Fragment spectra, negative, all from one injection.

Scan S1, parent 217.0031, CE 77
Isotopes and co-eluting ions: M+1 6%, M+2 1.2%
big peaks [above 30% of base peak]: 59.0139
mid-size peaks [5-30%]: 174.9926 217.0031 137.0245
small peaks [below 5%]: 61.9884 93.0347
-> Ranked ion formulas (unconfirmed): C4H11O6P2- 0.09. Losses from the precursor: C2H2O to 174.9926. Fragments with one fitting formula: 59.0139 C2H3O2-. Eluted at 257 s.

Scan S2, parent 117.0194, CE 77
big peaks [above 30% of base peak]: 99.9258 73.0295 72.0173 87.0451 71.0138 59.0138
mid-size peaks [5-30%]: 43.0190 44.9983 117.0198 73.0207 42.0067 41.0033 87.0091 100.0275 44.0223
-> Composition C4H5O4-; not identified further. This scan alone may not settle the call. The spectrum may be mixed. Eluted at 257 s.

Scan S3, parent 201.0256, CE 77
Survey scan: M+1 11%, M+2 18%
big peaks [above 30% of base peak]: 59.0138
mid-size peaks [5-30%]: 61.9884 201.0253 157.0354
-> Ranked ion formulas (unconfirmed): C5H13O4S2- 0.08. Eluted at 258 s.

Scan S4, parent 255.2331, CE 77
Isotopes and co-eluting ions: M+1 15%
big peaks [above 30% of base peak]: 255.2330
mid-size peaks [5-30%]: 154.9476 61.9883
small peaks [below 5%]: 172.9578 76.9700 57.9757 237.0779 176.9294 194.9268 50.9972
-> Composition C16H31O2-; not identified further. Eluted at 258 s.

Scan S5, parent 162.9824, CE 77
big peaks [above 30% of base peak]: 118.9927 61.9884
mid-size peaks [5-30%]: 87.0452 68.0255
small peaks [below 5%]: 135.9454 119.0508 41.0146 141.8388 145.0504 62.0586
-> Tentative composition C3F5O2-. The spectrum may be mixed. Eluted at 258 s.

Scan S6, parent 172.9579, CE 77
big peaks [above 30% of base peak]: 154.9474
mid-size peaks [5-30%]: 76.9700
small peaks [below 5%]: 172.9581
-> Likely inorganic or metal-containing ion. Confidence 0.80. Eluted at 258 s.

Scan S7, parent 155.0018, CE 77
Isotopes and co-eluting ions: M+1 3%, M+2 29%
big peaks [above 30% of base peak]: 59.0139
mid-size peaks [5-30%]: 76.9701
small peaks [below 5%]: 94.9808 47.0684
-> Tentative composition C3H7O5S-. This scan alone may not settle the call. Confidence 0.72. Eluted at 258 s.
Peaks: 59.0139 C2H3O2- (loss of CH4O3S); 76.9701 CHO2S- (loss of C2H6O3); 94.9808 CH3O3S- (loss of C2H4O2)

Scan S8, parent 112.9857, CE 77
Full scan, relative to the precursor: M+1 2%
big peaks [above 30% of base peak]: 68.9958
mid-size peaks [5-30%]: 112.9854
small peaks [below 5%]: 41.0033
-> [M-H]- of C2HF3O2, probably Trifluoroacetic acid, O=C(O)C(F)(F)F. Likely class: Carboxylic acids and derivatives. Confidence 0.82. Eluted at 259 s.
Chance of each structure for C2HF3O2 [M-H]-: Trifluoroacetic acid, O=C(O)C(F)(F)F: 82%; something else: 18%
Peaks: 68.9958 CF3- (loss of CO2); 112.9854 precursor

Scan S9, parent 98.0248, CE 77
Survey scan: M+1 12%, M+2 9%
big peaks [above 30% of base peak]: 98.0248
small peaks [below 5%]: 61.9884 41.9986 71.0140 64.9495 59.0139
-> Composition C4H4NO2-; not identified further. Confidence 0.96. Eluted at 259 s.
Peaks: 41.9986 CNO- (loss of C3H4O); 59.0139 C2H3O2- (loss of C2HN); 71.0140 C3H3O2- (loss of HCN); 98.0248 precursor

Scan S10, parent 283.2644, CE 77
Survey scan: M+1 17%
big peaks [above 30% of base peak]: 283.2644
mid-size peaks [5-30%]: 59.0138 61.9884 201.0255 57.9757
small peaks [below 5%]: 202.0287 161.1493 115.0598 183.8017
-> Tentative composition C18H35O2-. Eluted at 259 s.

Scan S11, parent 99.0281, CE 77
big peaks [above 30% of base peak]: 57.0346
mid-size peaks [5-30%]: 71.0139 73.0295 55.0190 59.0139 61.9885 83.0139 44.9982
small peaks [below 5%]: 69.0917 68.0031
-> Tentative composition C4H4NO2-. What was isolated is the M+1 isotope of that ion. The spectrum may be mixed. Eluted at 260 s.

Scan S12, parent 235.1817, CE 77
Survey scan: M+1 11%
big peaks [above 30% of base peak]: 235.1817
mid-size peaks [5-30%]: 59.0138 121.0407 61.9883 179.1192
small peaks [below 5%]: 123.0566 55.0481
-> Losses from the precursor: C4H8 to 179.1192. Fragments with one fitting formula: 123.0566 C6H7N2O-. Eluted at 261 s.

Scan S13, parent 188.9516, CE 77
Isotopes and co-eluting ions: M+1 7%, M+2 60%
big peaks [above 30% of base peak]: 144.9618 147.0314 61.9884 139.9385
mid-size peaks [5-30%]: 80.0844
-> Tentative composition C7H3Cl2O2-. Some main peaks are unassigned, so the spectrum may be mixed. Eluted at 261 s.

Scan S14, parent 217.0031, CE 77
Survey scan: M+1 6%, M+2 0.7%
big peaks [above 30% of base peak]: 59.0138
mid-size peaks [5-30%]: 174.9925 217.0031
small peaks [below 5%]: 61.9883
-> Losses from the precursor: C2H2O to 174.9925. Fragments with one fitting formula: 59.0138 C2H3O2-. Eluted at 262 s.

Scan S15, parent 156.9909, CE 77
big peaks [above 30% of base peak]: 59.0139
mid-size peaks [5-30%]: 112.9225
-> Losses from the precursor: H3PO4 to 59.0139. Fragments with one fitting formula: 59.0139 C2H3O2-. The spectrum may be mixed. Eluted at 262 s.

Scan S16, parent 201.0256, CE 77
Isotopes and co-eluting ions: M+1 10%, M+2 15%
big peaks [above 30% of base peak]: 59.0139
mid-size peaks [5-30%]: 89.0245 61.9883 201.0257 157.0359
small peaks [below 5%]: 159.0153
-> Ranked ion formulas (unconfirmed): C5H13O4S2- 0.14. Eluted at 263 s.

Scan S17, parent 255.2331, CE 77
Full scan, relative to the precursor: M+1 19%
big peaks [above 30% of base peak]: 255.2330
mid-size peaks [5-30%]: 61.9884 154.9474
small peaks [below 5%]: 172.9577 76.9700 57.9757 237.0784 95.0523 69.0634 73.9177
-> Tentative composition C16H31O2-. Eluted at 263 s.

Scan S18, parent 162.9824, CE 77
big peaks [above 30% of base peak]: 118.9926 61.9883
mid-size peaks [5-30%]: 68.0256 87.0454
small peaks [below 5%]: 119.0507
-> Tentative composition C3F5O2-. Confidence 0.87. Eluted at 263 s.
Peaks: 118.9926 C2F5- (loss of CO2)

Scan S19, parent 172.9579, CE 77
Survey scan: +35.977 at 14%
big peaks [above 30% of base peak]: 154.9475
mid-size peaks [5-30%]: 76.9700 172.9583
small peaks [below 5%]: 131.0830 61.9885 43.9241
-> Likely inorganic or metal-containing ion. Confidence 0.80. Eluted at 263 s.

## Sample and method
Organism: Mus musculus
Instrument: Thermo orbitrap exploris 240
Treatment: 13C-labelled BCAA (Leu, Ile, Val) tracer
Genotype: MBC knockout
Time: 6 h
Material: differentiated brown adipocytes
Sample: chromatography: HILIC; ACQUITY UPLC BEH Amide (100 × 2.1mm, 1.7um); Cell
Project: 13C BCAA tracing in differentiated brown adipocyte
